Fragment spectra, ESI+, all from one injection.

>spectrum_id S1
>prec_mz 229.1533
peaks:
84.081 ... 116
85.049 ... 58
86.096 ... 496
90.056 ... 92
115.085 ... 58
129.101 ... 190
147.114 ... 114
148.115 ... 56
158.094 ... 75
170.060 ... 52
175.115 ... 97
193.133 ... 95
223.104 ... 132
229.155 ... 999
Likely formula C11H20N2O3 ([M+H]+, ion C11H21N2O3+). Likely class: Carboxylic acids and derivatives. Confidence 0.77. tR 98 s.
Fragment ions: 229.155 C11H21N2O3+ precursor; 193.133 C11H17N2O+ (2 H2O lost); 129.101 C6H13N2O+; 115.085 C5H11N2O+; 86.096 C5H12N+; 84.081 C5H10N+

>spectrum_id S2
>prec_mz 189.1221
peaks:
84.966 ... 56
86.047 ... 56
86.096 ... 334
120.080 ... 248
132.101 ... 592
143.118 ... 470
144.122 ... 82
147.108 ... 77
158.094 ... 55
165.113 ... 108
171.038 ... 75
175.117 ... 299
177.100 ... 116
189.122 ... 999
Tentatively Gly-Leu, CC(C)CC(NC(=O)CN)C(=O)O or a related isomer (C8H16N2O3, [M+H]+). Likely class: Carboxylic acids and derivatives. Confidence 0.56. tR 95 s.
Ranked candidates for C8H16N2O3 [M+H]+: Gly-Leu, CC(C)CC(NC(=O)CN)C(=O)O, p=0.56; Gly-Ile, CCC(C)C(NC(=O)CN)C(=O)O, p=0.15; H-Gly-NLE-OH, CCCCC(NC(=O)CN)C(=O)O, p=0.04; something else, p=0.25
Fragment ions: 189.122 C8H17N2O3+ precursor; 143.118 C7H15N2O+ (CH2O2 lost); 132.101 C6H14NO2+ (C2H3NO lost); 86.096 C5H12N+

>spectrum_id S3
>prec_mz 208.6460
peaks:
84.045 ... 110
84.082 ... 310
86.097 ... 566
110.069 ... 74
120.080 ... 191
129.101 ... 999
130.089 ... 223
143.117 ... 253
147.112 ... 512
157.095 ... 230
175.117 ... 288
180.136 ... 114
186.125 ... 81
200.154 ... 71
No annotation. tR 102 s.

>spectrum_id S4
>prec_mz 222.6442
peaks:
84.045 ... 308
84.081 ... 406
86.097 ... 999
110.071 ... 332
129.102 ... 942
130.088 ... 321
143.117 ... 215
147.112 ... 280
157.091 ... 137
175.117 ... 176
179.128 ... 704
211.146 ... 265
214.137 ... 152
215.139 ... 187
Unknown. tR 97 s.

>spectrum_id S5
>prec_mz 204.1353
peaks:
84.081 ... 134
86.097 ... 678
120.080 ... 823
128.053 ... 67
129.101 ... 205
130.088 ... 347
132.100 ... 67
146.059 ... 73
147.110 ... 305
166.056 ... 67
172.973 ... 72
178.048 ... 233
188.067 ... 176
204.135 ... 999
Tentative composition C8H18N3O3+. The call may need more than this one scan. tR 117 s.

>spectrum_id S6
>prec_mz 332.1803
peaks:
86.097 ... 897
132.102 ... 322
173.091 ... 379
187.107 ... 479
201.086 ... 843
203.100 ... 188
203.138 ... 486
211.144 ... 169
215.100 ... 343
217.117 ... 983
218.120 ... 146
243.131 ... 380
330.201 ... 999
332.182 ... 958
Likely formula C14H25N3O6 ([M+H]+, ion C14H26N3O6+). Confidence 0.98. tR 115 s.
Ranked candidates for C14H25N3O6 [M+H]+: Glu-Ala-Leu, CC(C)CC(NC(=O)C(C)NC(=O)C(N)CCC(=O)O)C(=O)O, p=0.07; Glu-Ala-Ile, CCC(C)C(NC(=O)C(C)NC(=O)C(N)CCC(=O)O)C(=O)O, p=0.04; something else, p=0.89
Fragment ions: 332.182 C14H26N3O6+ precursor; 217.117 C9H17N2O4+; 211.144 C11H19N2O2+; 203.138 C9H19N2O3+; 201.086 C8H13N2O4+; 187.107 C8H15N2O3+; 173.091 C7H13N2O3+; 132.102 C6H14NO2+; 86.097 C5H12N+

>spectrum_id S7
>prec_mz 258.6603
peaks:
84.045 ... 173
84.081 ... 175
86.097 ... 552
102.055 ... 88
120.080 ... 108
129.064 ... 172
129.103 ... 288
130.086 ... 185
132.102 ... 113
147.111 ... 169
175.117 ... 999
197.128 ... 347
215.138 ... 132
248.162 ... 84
Unassigned. tR 105 s.

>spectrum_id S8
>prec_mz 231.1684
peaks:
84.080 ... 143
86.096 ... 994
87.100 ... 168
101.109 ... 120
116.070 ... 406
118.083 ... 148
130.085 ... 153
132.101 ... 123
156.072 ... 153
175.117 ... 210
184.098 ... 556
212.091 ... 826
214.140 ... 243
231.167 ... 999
By mass alone: 116.070 C5H10NO2+, 86.096 C5H12N+, 84.080 C5H10N+. Often a marker: 86.096 (leucine or isoleucine immonium); isomers are possible. tR 121 s.

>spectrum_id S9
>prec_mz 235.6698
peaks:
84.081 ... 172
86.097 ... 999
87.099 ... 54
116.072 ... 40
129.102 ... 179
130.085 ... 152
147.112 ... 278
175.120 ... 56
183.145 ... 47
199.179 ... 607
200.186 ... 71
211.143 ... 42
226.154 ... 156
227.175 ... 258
Unassigned. tR 120 s.

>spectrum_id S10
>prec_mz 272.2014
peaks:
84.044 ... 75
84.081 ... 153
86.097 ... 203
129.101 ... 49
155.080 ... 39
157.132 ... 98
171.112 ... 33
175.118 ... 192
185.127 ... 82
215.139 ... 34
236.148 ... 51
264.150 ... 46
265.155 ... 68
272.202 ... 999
By mass alone: 84.081 C5H10N+, 84.044 C4H6NO+. Often a marker: 84.081 (lysine or pipecolate immonium), 84.044 (glutamate or glutamine fragment); isomers are possible. tR 97 s.

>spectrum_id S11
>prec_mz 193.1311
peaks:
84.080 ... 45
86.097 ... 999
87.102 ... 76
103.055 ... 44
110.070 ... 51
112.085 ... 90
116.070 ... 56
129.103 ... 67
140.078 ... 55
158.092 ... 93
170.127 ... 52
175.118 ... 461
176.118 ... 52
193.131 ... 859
By mass alone: 129.103 C6H13N2O+, 86.097 C5H12N+. Often a marker: 86.097 (leucine or isoleucine immonium); isomers are possible. tR 100 s.

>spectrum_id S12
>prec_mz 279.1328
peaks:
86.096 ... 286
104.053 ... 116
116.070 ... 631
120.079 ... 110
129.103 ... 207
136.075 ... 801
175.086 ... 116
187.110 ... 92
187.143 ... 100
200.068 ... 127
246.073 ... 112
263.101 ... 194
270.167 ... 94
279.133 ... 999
Tentatively tyrosyl-proline, NC(Cc1ccc(O)cc1)C(=O)N1CCCC1C(=O)O or a related isomer (C14H18N2O4, [M+H]+). Likely class: Carboxylic acids and derivatives. Confidence 0.66. tR 107 s.
Ranked candidates for C14H18N2O4 [M+H]+: tyrosyl-proline, NC(Cc1ccc(O)cc1)C(=O)N1CCCC1C(=O)O, p=0.66; something else, p=0.34
Fragment ions: 279.133 C14H19N2O4+ precursor; 263.101 C13H15N2O4+ (CH4 lost); 187.110 C13H15O+ (CH4N2O3 lost); 175.086 C10H11N2O+; 136.075 C8H10NO+; 129.103 C6H13N2O+; 120.079 C8H10N+; 116.070 C5H10NO2+; 86.096 C5H12N+

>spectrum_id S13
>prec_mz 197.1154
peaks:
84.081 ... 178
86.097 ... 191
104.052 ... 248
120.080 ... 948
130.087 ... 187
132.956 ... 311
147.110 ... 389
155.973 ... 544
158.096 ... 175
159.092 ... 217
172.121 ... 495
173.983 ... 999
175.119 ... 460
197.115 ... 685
By mass alone: 130.087 C6H12NO2+, 86.097 C5H12N+. Often a marker: 86.097 (leucine or isoleucine immonium); isomers are possible. tR 95 s.

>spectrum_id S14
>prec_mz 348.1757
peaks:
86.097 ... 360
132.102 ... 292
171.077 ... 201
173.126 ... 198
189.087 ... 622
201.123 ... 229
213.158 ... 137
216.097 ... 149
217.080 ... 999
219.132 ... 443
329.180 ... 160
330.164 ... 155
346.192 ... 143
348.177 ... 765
Likely formula C14H25N3O7 ([M+H]+, ion C14H26N3O7+). Confidence 0.99. tR 108 s.
Fragment ions: 348.177 C14H26N3O7+ precursor; 330.164 C14H24N3O6+ (H2O lost); 219.132 C9H19N2O4+; 216.097 C8H14N3O4+; 213.158 C11H21N2O2+; 201.123 C9H17N2O3+; 189.087 C7H13N2O4+; 171.077 C7H11N2O3+; 132.102 C6H14NO2+; 86.097 C5H12N+

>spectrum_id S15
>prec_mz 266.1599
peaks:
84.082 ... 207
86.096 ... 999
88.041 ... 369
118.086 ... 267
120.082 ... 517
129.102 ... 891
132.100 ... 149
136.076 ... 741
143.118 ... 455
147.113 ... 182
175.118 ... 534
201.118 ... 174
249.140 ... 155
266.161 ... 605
Mass differences fit C6H12O6 to 86.096. By mass alone: 118.086 C5H12NO2+, 86.096 C5H12N+, 84.082 C5H10N+. Often a marker: 86.096 (leucine or isoleucine immonium), 84.082 (lysine or pipecolate immonium); isomers are possible. tR 119 s.

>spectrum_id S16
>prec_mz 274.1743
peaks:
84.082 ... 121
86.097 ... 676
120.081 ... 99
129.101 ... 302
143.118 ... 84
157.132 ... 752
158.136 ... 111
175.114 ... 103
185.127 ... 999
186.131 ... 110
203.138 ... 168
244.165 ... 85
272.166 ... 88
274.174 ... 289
Likely formula C12H23N3O4 ([M+H]+, ion C12H24N3O4+). Confidence 0.88. tR 101 s.
Fragment ions: 274.174 C12H24N3O4+ precursor; 244.165 C11H22N3O3+ (CH2O lost); 203.138 C9H19N2O3+ (C3H5NO lost); 185.127 C9H17N2O2+ (C3H7NO2 lost); 157.132 C8H17N2O+; 143.118 C7H15N2O+; 129.101 C6H13N2O+; 120.081 C8H10N+; 86.097 C5H12N+

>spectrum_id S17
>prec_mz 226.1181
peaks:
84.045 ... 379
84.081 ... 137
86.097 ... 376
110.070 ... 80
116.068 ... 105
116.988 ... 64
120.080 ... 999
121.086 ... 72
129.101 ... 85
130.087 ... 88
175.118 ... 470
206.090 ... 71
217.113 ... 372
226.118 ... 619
By mass alone: 120.080 C8H10N+, 110.070 C5H8N3+, 86.097 C5H12N+, 84.081 C5H10N+. Often a marker: 120.080 (phenylalanine immonium), 86.097 (leucine or isoleucine immonium); isomers are possible. tR 97 s.

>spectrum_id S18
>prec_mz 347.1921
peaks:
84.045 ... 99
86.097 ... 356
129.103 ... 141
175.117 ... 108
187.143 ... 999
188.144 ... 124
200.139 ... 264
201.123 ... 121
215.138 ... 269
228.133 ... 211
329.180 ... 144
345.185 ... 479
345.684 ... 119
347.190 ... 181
Tentatively Ile-Thr-Asn, CCC(C)C(N)C(=O)NC(C(=O)NC(CC(N)=O)C(=O)O)C(C)O or a related isomer (C14H26N4O6, [M+H]+). Likely class: Polypeptides. Confidence 0.50. tR 99 s.
Fragment ions: 347.190 C14H27N4O6+ precursor; 329.180 C14H25N4O5+ (H2O lost); 228.133 C10H18N3O3+; 215.138 C10H19N2O3+; 201.123 C9H17N2O3+; 200.139 C9H18N3O2+; 187.143 C9H19N2O2+; 175.117 C6H15N4O2+; 129.103 C6H13N2O+; 86.097 C5H12N+; 84.045 C4H6NO+

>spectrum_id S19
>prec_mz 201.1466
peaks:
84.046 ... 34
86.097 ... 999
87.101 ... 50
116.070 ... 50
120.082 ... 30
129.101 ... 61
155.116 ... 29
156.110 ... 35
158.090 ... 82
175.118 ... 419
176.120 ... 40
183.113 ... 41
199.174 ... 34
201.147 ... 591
Not annotated. tR 109 s.

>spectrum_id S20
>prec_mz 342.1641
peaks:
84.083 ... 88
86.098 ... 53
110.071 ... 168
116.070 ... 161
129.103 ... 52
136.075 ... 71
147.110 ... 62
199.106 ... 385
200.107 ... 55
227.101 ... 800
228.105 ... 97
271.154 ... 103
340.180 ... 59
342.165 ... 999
Likely formula C15H23N3O6 ([M+H]+, ion C15H24N3O6+). Confidence 0.86. tR 96 s.
Fragment ions: 342.165 C15H24N3O6+ precursor; 271.154 C14H23O5+ (CHN3O lost); 227.101 C10H15N2O4+; 199.106 C9H15N2O3+; 136.075 C8H10NO+; 129.103 C6H13N2O+; 116.070 C5H10NO2+; 110.071 C5H8N3+

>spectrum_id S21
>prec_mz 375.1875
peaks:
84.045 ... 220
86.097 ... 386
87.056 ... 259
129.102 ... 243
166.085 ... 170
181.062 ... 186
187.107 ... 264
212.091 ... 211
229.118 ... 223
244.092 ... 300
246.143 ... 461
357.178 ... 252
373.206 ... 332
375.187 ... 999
Likely formula C15H26N4O7 ([M+H]+, ion C15H27N4O7+). A better scan would help confirm this. Confidence 0.84. tR 106 s.
Fragment ions: 375.187 C15H27N4O7+ precursor; 357.178 C15H25N4O6+ (H2O lost); 246.143 C10H20N3O4+; 244.092 C9H14N3O5+; 229.118 C10H17N2O4+; 212.091 C10H14NO4+; 187.107 C8H15N2O3+; 181.062 C11H7N3+•; 166.085 C9H12NO2+; 129.102 C6H13N2O+; 87.056 C3H7N2O+; 86.097 C5H12N+; 84.045 C4H6NO+

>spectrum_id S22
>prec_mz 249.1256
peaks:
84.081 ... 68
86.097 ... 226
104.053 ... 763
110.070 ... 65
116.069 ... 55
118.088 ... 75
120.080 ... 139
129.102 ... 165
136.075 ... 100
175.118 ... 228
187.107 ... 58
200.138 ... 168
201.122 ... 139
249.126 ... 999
Tentatively met-val, CSCCC(N)C(=O)NC(C(=O)O)C(C)C or a related isomer (C10H20N2O3S, [M+H]+). Likely class: Carboxylic acids and derivatives. Confidence 0.52. tR 103 s.
Ranked candidates for C10H20N2O3S [M+H]+: met-val, CSCCC(N)C(=O)NC(C(=O)O)C(C)C, p=0.52; something else, p=0.48
Fragment ions: 249.126 C10H21N2O3S+ precursor; 201.122 C9H17N2O3+ (CH4S lost); 187.107 C8H15N2O3+ (C2H6S lost); 136.075 C8H10NO+; 129.102 C6H13N2O+; 120.080 C8H10N+; 116.069 C5H10NO2+; 104.053 C4H10NS+; 86.097 C5H12N+; 84.081 C5H10N+

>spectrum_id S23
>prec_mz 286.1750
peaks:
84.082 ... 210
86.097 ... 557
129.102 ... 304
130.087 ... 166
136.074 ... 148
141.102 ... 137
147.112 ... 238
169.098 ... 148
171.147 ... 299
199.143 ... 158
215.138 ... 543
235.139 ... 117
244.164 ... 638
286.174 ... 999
Likely formula C13H23N3O4 ([M+H]+, ion C13H24N3O4+). A better scan would help confirm this. Confidence 0.87. tR 102 s.
Ranked candidates for C13H23N3O4 [M+H]+: CC(C)CC(N)C(=O)NCC(=O)N1CCCC1C(=O)O, p=0.17; Ile-Gly-Pro, CCC(C)C(N)C(=O)NCC(=O)N1CCCC1C(=O)O, p=0.04; something else, p=0.79
Fragment ions: 286.174 C13H24N3O4+ precursor; 244.164 C11H22N3O3+ (C2H2O lost); 215.138 C10H19N2O3+ (C3H5NO lost); 199.143 C10H19N2O2+ (C3H5NO2 lost); 171.147 C9H19N2O+; 147.112 C6H15N2O2+; 141.102 C7H13N2O+; 130.087 C6H12NO2+; 129.102 C6H13N2O+; 86.097 C5H12N+

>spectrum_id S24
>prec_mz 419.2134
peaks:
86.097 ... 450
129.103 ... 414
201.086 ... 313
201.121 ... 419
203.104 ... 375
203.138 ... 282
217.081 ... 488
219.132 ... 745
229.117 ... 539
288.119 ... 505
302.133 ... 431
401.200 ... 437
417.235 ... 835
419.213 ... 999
Likely formula C17H30N4O8 ([M+H]+, ion C17H31N4O8+). Confidence 0.78. tR 117 s.
Fragment ions: 419.213 C17H31N4O8+ precursor; 401.200 C17H29N4O7+ (H2O lost); 302.133 C12H20N3O6+; 288.119 C11H18N3O6+; 229.117 C10H17N2O4+; 219.132 C9H19N2O4+; 217.081 C8H13N2O5+; 203.138 C9H19N2O3+; 203.104 C11H13N3O+•; 201.121 C9H17N2O3+; 201.086 C8H13N2O4+; 129.103 C6H13N2O+; 86.097 C5H12N+

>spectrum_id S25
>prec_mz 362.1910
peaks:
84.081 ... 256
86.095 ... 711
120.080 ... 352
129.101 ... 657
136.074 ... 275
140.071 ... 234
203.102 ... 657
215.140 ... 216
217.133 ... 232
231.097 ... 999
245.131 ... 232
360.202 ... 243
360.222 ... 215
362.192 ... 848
Likely formula C15H27N3O7 ([M+H]+, ion C15H28N3O7+). A better scan would help confirm this. Confidence 0.92. tR 119 s.
Ranked candidates for C15H27N3O7 [M+H]+: Glu-Thr-Ile, CCC(C)C(NC(=O)C(NC(=O)C(N)CCC(=O)O)C(C)O)C(=O)O, p=0.07; Thr-Glu-Ile, CCC(C)C(NC(=O)C(CCC(=O)O)NC(=O)C(N)C(C)O)C(=O)O, p=0.04; something else, p=0.89
Fragment ions: 362.192 C15H28N3O7+ precursor; 231.097 C9H15N2O5+; 217.133 C13H17N2O+; 215.140 C10H19N2O3+; 203.102 C8H15N2O4+; 140.071 C7H10NO2+; 129.101 C6H13N2O+; 120.080 C8H10N+; 86.095 C5H12N+; 84.081 C5H10N+

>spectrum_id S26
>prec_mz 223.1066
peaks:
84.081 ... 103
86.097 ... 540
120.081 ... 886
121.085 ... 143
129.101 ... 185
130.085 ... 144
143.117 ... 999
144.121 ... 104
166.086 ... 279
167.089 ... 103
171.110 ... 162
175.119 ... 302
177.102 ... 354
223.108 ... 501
Glycyl-phenylalanine, NCC(=O)NC(Cc1ccccc1)C(=O)O or a close isomer (C11H14N2O3, [M+H]+). tR 109 s.

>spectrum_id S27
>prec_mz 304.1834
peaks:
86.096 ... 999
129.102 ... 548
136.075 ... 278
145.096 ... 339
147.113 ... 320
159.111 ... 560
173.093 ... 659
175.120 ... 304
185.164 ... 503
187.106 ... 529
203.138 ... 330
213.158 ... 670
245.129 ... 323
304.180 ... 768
By mass alone: 145.096 C6H13N2O2+, 86.096 C5H12N+. Often a marker: 86.096 (leucine or isoleucine immonium); isomers are possible. Formula candidates: C13H26N3O5+ (86% of fragment height). tR 112 s.

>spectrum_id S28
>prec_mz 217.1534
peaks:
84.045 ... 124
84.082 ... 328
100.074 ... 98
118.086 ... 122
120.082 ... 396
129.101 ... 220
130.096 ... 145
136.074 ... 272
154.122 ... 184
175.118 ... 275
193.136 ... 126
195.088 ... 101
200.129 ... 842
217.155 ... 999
Likely formula C10H20N2O3 ([M+H]+, ion C10H21N2O3+). Confidence 0.78. tR 98 s.
Fragment ions: 217.155 C10H21N2O3+ precursor; 200.129 C10H18NO3+ (NH3 lost); 154.122 C9H16NO+ (CH5NO2 lost); 136.074 C8H10NO+ (C2H11NO2 lost); 129.101 C6H13N2O+ (C4H8O2 lost); 118.086 C5H12NO2+ (C5H9NO lost); 84.045 C4H6NO+

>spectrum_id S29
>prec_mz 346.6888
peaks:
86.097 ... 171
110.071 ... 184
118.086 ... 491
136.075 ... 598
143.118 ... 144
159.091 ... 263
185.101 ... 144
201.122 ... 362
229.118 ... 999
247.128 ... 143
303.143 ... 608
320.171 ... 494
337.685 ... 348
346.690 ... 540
By mass alone: 118.086 C5H12NO2+. tR 121 s.

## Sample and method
Sample origin: Mus musculus
Mass spectrometer: maXis
Preparation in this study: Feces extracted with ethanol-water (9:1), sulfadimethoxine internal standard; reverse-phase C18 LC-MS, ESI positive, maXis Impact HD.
Time: 11 months
Material: feces
Method: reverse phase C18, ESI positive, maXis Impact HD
Extract: ethanol-water (9:1)
Genotype: wild type
Health: NASH, obesity, HCC
Strain: C57Bl/6
Antibiotics: none
Treatment: high-fat diet
Title: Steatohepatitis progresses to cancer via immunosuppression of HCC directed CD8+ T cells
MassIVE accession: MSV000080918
